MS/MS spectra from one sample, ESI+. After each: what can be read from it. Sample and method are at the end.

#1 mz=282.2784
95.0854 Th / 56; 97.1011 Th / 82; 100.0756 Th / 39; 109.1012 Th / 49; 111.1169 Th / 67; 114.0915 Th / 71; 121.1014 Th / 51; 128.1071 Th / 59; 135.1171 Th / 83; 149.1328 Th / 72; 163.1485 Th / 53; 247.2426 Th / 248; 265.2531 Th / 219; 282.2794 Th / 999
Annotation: Tentatively the lipid FA 18:1 amide (C18H35NO, [M+H]+). tR 20.0 min.
Fragment ions: 95.0854 C7H11+; 97.1011 C7H13+; 100.0756 C5H10NO+; 109.1012 C8H13+; 111.1169 C8H15+; 114.0915 C6H12NO+; 121.1014 C9H13+; 128.1071 C7H14NO+; 135.1171 C10H15+; 149.1328 C11H17+; 247.2426 C18H31+; 265.2531 C18H33O+; 282.2794 C18H36NO+ precursor

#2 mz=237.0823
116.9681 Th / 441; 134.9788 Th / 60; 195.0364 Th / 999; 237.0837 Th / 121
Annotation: Likely calcium adduct ion: CaC8H21O3S+. tR 19.1 min.

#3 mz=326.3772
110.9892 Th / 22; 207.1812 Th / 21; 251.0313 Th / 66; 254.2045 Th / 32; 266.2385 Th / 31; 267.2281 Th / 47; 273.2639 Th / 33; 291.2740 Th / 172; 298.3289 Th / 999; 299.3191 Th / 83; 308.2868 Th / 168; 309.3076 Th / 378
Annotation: Tentative composition C22H48N+. Some main peaks are unassigned, so the spectrum may be mixed. tR 19.9 min.

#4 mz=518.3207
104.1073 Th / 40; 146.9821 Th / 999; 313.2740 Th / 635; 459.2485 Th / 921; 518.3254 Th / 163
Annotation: Tentatively the lipid LPC 16:0 (C24H50NO7P, [M+Na]+). tR 18.2 min.
Fragment ions: 146.9821 C2H5NaO4P+; 313.2740 C19H37O3+; 459.2485 C21H41NaO7P+; 518.3254 C24H50NNaO7P+ precursor

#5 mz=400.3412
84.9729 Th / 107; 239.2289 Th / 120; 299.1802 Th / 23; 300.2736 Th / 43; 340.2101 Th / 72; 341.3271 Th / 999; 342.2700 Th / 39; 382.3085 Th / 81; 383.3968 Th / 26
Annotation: Tentative composition C23H46NO4+. This scan alone may not settle the call. tR 18.4 min.

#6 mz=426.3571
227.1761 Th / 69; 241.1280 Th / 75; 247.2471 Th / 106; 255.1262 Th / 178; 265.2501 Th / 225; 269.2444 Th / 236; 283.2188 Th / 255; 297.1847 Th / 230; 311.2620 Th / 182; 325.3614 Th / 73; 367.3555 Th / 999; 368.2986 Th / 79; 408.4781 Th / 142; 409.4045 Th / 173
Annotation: Tentative composition C25H48NO4+. tR 19.5 min.

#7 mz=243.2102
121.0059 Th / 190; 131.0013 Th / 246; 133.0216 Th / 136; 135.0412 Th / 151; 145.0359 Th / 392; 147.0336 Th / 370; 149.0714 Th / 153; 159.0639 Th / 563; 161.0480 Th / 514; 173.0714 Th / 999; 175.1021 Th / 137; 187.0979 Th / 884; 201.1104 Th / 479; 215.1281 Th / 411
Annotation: Tentative composition C18H27+. This ion alone may not settle the call. Some main peaks are unassigned, so the spectrum may be mixed. tR 18.3 min.

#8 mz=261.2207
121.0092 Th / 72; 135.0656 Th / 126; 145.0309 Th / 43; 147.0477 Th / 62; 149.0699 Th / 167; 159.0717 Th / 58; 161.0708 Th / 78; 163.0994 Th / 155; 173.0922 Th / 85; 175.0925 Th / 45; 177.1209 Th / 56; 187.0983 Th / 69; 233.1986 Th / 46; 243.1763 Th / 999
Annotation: Tentative composition C18H29O+. This scan alone may not settle the call. Some main peaks are unassigned, so the spectrum may be mixed. tR 18.3 min.

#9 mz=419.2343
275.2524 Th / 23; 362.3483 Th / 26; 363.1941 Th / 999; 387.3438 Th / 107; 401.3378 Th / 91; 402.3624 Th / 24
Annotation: Ion formula C24H36O4P+; adduct and structure open. This scan alone may not settle the call. Some main peaks are unassigned, so the spectrum may be mixed. tR 19.7 min.

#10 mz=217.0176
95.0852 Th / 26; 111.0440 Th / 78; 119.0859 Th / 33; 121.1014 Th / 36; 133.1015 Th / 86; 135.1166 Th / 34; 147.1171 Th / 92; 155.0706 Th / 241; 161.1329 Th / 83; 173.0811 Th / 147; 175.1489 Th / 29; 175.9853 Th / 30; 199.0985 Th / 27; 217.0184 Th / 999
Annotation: Small ions: 111.0440 C6H7O2+. No confident formula. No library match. tR 19.4 min.

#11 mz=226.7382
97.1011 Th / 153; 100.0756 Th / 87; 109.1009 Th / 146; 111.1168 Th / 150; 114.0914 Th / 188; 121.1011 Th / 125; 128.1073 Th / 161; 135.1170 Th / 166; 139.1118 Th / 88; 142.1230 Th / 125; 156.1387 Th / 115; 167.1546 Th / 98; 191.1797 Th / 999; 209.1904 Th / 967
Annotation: No confident formula. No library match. tR 18.9 min.

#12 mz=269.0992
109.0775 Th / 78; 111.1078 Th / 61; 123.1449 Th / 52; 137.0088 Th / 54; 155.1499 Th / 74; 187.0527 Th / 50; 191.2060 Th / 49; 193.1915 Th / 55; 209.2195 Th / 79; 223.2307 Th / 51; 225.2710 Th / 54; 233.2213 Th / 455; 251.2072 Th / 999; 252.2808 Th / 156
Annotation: Tentative composition C17H17OS+. This scan alone may not settle the call. Some main peaks are unassigned, so the spectrum may be mixed. tR 19.7 min.

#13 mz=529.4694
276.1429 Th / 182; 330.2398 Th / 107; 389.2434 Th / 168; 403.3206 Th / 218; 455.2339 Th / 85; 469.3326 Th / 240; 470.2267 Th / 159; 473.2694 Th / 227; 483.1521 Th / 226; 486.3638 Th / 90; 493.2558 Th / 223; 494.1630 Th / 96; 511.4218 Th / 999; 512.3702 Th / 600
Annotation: Tentative composition C32H62N2NaO2+. This ion alone may not settle the call. Some main peaks are unassigned, so the spectrum may be mixed. tR 19.8 min.

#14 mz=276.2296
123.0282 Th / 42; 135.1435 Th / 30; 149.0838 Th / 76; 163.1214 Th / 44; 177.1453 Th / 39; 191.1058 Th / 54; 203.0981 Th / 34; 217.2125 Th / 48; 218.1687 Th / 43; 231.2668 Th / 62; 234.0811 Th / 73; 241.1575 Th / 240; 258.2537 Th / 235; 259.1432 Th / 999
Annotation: Ion formula C16H31NNaO+; adduct and structure open. This ion alone may not settle the call. Some main peaks are unassigned, so the spectrum may be mixed. tR 19.6 min.

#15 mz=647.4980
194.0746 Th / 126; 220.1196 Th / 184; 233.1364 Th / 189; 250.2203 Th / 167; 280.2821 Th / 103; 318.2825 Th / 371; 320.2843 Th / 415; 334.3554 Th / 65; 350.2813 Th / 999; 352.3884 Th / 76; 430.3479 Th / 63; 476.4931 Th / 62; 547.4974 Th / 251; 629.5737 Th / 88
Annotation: Tentative composition C36H68N2NaO6+. This scan alone may not settle the call. tR 18.8 min.

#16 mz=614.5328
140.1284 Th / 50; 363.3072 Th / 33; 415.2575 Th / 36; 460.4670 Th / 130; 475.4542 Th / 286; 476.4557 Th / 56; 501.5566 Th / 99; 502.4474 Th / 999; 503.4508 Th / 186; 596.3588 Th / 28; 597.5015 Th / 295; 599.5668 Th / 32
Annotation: Reads as inorganic or metal-containing ion. This scan alone may not settle the call. tR 20.0 min.

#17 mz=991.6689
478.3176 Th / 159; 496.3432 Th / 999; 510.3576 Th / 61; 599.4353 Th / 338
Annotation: Tentative composition C48H101N2O14P2+. tR 19.0 min.
Fragment ions: 478.3176 C27H44NO6+; 496.3432 C31H46NO4+; 599.4353 C30H63O11+

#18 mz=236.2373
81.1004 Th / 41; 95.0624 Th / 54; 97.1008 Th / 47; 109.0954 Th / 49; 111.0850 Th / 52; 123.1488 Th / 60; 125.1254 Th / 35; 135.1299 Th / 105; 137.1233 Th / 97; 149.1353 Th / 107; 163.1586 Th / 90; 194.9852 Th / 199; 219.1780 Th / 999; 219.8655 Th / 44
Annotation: Tentative composition C16H30N+. This scan alone may not settle the call. Some main peaks are unassigned, so the spectrum may be mixed. tR 19.8 min.

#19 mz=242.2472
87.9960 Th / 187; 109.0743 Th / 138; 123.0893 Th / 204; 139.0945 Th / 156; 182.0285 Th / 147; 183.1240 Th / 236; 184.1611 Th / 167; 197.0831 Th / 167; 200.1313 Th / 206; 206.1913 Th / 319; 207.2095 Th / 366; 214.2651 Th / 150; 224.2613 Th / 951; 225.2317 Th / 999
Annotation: Tentative composition C15H32NO+. Some main peaks are unassigned, so the spectrum may be mixed. tR 20.0 min.

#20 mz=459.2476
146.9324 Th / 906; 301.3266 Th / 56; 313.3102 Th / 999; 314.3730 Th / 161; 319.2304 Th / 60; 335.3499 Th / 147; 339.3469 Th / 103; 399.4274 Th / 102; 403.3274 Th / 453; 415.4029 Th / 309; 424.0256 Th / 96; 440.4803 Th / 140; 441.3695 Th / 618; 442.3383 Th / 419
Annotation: Tentative composition C21H41NaO7P+. This scan alone may not settle the call. tR 19.2 min.

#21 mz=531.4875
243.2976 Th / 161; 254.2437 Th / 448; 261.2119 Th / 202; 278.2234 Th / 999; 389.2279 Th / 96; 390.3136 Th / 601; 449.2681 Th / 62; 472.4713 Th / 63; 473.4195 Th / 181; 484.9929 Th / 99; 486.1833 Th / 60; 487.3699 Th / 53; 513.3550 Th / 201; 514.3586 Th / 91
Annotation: Tentative composition C34H63N2O2+. This scan alone may not settle the call. tR 19.7 min.

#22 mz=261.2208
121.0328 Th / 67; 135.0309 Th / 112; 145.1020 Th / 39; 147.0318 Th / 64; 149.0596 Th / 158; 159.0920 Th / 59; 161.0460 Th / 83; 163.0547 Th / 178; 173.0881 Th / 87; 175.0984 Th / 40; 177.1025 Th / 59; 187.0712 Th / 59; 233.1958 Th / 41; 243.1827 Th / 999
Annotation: Tentative composition C18H29O+. This scan alone may not settle the call. Some main peaks are unassigned, so the spectrum may be mixed. tR 19.4 min.

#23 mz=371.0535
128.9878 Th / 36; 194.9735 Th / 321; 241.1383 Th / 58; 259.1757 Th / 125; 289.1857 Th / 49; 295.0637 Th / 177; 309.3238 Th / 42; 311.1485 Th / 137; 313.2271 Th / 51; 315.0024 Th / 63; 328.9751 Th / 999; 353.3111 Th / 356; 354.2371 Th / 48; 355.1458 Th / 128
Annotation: Reads as metal adduct ion. This scan alone may not settle the call. tR 19.3 min.

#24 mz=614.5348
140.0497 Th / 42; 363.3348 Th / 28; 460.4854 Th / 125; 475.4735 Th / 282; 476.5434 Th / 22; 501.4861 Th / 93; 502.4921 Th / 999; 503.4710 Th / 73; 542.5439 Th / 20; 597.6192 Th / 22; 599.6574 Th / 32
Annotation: Reads as inorganic or metal-containing ion. This scan alone may not settle the call. tR 18.9 min.

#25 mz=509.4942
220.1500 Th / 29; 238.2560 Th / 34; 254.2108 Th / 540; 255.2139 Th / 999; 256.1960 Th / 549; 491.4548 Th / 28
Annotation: Tentative composition C32H63N2O2+. The selected precursor is its M+2 isotope peak. tR 19.8 min.

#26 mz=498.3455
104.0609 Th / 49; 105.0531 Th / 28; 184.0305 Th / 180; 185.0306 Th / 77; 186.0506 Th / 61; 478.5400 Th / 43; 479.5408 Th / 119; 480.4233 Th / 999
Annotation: Ion formula C24H51NO7P+; adduct and structure open. The selected precursor is its M+2 isotope peak. tR 18.9 min.

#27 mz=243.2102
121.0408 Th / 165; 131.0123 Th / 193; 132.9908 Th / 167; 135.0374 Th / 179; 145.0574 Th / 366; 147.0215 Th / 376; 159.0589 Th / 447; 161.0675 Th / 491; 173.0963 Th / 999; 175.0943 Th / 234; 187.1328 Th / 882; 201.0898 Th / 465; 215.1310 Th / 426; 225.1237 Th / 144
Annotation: Ion formula C18H27+; adduct and structure open. This scan alone may not settle the call. Some main peaks are unassigned, so the spectrum may be mixed. tR 19.4 min.

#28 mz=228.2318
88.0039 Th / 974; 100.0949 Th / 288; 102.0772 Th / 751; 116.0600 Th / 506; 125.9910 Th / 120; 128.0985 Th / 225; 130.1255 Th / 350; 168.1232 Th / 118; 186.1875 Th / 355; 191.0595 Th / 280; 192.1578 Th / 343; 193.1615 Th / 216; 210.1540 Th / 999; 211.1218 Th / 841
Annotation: Tentative composition C14H30NO+. This scan alone may not settle the call. Some main peaks are unassigned, so the spectrum may be mixed. tR 20.0 min.

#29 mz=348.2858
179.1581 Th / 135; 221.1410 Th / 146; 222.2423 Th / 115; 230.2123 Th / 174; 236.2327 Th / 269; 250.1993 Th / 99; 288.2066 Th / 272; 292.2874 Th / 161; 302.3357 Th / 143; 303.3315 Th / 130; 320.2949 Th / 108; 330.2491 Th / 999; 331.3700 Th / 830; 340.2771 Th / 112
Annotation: Tentative composition C20H39NNaO2+. This ion alone may not settle the call. tR 18.6 min.

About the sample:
Species: Homo sapiens
Mass spectrometer: LTQ Orbitrap Velos
Study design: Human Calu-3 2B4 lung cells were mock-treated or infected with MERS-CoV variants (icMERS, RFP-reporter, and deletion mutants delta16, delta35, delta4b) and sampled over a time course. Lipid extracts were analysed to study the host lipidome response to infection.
Run details: treatment: MERS-CoV expressing RFP infection; method: lipidomics, positive mode; time: 3 hours; material: Calu-3 2B4 cells
Study: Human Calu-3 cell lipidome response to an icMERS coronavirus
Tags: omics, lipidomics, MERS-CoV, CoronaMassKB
